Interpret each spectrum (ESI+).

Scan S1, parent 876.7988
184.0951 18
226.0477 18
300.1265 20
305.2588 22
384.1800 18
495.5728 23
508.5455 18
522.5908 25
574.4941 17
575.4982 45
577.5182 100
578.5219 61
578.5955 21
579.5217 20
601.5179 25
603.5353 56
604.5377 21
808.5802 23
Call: The ion is C55H106NO6+. tR 778 s.

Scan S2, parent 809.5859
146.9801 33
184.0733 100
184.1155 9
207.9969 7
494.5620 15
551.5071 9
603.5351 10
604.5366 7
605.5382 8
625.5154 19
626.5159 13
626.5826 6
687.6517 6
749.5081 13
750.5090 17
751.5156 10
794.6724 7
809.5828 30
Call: Losses from the precursor: C3H9N to 750.5090. No formula scored well. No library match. tR 790 s.

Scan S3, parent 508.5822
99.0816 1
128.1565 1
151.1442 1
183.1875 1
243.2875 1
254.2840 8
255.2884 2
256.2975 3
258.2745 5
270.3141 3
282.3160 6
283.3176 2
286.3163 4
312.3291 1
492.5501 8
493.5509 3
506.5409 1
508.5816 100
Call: Best ion formula, uncertain: C35H74N+. tR 664 s.

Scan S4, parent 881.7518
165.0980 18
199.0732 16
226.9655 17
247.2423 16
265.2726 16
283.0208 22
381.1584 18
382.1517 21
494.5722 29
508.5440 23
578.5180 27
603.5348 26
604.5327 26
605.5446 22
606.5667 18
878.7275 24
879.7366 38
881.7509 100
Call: Best ion formula, uncertain: C55H102NaO6+. This ion alone may not settle the call. tR 774 s.

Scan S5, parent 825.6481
86.0997 11
97.1010 10 C7H13+
162.9600 9
184.0727 100
185.0741 11
206.0877 9
319.1701 12 C22H23O2+
321.1771 10
551.5037 32
642.5786 23
698.4697 10
756.5459 12
757.5518 13
765.4825 11
766.5740 30 C44H81NO7P+ (C3H9N lost)
767.5849 12 C44H82NO7P+•
778.6351 9
825.6526 17 precursor
Call: Best ion formula, uncertain: C47H90N2O7P+. tR 791 s.

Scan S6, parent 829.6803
86.0951 5
184.0719 100
185.0743 10
186.0752 5
282.2817 8
494.5575 8
616.5895 4
652.6238 13 C41H82NO4+ (C6H12NO3P lost)
670.6208 12
687.6226 5
690.6520 5 C41H89NO4P+ (C6H5NO3 lost)
826.6284 4
829.6782 5 precursor
Call: Best ion formula, uncertain: C47H94N2O7P+. (p = 0.74). tR 616 s.

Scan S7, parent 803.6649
184.0734 100
185.0757 7
186.0796 5
252.2717 6
264.2679 16 C18H34N+
265.2739 5
494.5657 7 C34H72N+
590.5823 6
602.5879 10 C40H76NO2+
621.6005 8
782.6437 5
783.6492 5
803.6639 7 precursor
Call: Best ion formula, uncertain: C45H92N2O7P+. (p = 0.74). tR 602 s.

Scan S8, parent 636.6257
94.8918 6
95.0913 5
106.0619 5
111.0677 7
252.2660 13
264.2665 100 C18H34N+
265.2685 16
282.2756 28
283.2846 7
354.3813 5
482.5325 7
494.5875 5
541.6854 6
618.6064 10
619.6110 6
633.6086 7
634.5824 10
634.5924 6
Call: Probably Cer 41:1;O2, C41H81NO3, as [M+H]+. (p = 0.74). tR 696 s.

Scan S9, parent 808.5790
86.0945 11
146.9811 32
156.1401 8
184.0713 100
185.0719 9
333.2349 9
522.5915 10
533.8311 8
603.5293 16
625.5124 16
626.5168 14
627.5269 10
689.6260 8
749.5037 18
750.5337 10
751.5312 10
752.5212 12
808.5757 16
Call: Best ion formula, uncertain: C46H83NO8P+. This scan alone may not settle the call. tR 689 s.

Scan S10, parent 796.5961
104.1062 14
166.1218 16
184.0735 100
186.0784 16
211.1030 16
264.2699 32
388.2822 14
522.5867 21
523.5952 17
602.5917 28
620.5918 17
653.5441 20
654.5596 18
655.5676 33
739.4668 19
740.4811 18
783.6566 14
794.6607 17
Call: Low-mass fragments fit 104.1062 C5H14NO+. No formula scored well. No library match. tR 610 s.

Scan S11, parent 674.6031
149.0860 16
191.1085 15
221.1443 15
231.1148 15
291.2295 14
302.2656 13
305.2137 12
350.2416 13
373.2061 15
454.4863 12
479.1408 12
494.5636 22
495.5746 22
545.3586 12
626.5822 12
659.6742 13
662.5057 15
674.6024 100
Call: Best ion formula, uncertain: C41H81NNaO4+. This ion alone may not settle the call. tR 743 s.

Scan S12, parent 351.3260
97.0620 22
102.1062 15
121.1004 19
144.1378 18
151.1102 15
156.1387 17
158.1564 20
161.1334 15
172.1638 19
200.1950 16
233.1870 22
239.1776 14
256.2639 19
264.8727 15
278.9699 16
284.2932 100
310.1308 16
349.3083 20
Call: Low-mass fragments fit 121.1004 C9H13+. No formula scored well. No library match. tR 623 s.

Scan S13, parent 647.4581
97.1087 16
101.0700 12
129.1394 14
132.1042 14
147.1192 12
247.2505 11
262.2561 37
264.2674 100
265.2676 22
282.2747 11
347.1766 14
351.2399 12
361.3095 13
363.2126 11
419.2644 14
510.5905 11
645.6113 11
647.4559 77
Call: Low-mass fragments fit 129.1394 C7H17N2+, 101.0700 C4H9N2O+. No formula scored well. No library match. tR 666 s.

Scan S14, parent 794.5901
173.1326 14 C13H17+
183.7934 13
184.0721 100
185.0756 24
289.0730 13
289.1802 13 C18H25O3+
360.2339 14 C25H30NO+
425.3557 13
461.3523 16
494.5655 16 C34H72N+
495.5683 17
599.5050 13 C39H67O4+ (C3H18NO6P lost)
651.5331 20 C36H76O7P+ (C6H9NO3 lost)
653.5493 38 C36H78O7P+ (C6H7NO3 lost)
654.5463 16 C35H77NO7P+ (C7H8O3 lost)
783.5818 15
792.5925 15
794.5947 28
Call: Best ion formula, uncertain: C42H85NO10P+. (p = 0.54). tR 583 s.

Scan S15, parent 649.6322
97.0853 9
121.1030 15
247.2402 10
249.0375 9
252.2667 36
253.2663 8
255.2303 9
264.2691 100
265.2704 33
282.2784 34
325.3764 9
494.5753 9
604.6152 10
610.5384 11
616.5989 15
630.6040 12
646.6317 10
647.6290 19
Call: Tentatively the lipid Cer 42:2;O2 (C42H81NO3, [M+H]+). What was isolated is the M+1 isotope of that ion. (p = 0.61). tR 737 s.

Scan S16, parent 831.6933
184.0726 100
185.0761 10
264.2681 15 C18H34N+
482.5330 5
494.5605 11
522.5932 7 C36H76N+
551.4962 5
630.6157 13 C42H80NO2+
648.6274 8 C42H82NO3+ (C5H14NO4P lost)
649.6387 7
650.6411 4 C42H84NO3+ (C5H12NO4P lost)
652.6219 5 C41H82NO4+ (C6H14NO3P lost)
689.6370 5
690.6520 4 C41H89NO4P+ (C6H7NO3 lost)
829.6750 10
831.6960 4 precursor
Call: Best ion formula, uncertain: C47H96N2O7P+. (p = 0.74). tR 667 s.

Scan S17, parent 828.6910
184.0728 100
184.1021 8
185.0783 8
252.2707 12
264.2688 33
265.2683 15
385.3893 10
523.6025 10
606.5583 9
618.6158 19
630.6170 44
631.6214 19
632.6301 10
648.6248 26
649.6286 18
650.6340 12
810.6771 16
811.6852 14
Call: Losses from the precursor: H2O to 810.6771, C6H12O6 to 648.6248. No formula scored well. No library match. tR 674 s.

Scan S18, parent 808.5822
146.9801 41
184.0715 73
314.1447 12
494.5667 17 C34H72N+
522.6004 13
522.6412 13
604.5338 17
625.5200 34
626.5156 15
627.5418 17 C36H77NaO4P+ (C8H7NO4 lost)
630.6323 12
689.6382 18
734.4622 12
749.5101 50 C41H75NaO8P+ (C3H9N lost)
750.5137 32 C41H76NaO8P+•
804.6618 16
806.8254 20
808.5817 100 precursor
Call: Best ion formula, uncertain: C44H84NNaO8P+. (p = 0.81). tR 721 s.

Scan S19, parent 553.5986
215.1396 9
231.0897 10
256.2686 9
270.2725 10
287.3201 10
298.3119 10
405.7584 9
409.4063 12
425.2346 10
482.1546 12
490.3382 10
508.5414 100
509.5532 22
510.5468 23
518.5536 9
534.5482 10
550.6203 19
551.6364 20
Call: Losses from the precursor: C2H7N to 508.5414. No formula scored well. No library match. tR 577 s.

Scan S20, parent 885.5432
184.0703 10
283.0166 100
284.0169 14 C11H8O9+•
522.5902 10
603.5322 17
604.5388 27
605.5438 36
606.5579 11
607.5681 16 C39H75O4+
617.5126 11
627.5300 17
628.5294 19
629.5321 15
837.6917 13
882.5153 17
883.5356 16
883.7372 10
885.5437 43 precursor
Call: Ion C45H83NaO13P+, likely [M+Na]+ of C45H83O13P; structure open. Class: Glycerophospholipids. (p = 0.74). tR 788 s.

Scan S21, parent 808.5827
146.9827 50
184.0714 100
208.0009 21
252.2631 19
264.2666 27
301.1441 56 C18H21O4+
494.5650 38 C34H72N+
508.5530 47
522.5942 35 C36H76N+
603.5458 23
625.5190 40
627.5245 18
632.6356 21 C42H82NO2+ (C2H2NaO6P lost)
749.5065 42 C41H75NaO8P+ (C3H9N lost)
750.5236 23
794.6848 25
806.8348 20
808.5771 85 precursor
Call: Best ion formula, uncertain: C44H84NNaO8P+. (p = 0.52). tR 783 s.

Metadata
MS platform: maXis
Study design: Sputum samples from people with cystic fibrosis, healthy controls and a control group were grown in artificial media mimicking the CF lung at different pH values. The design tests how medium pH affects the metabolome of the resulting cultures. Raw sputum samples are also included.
Run details: run type: blank
Project: WinCF pH Experiments
Tags: cystic fibrosis
Repository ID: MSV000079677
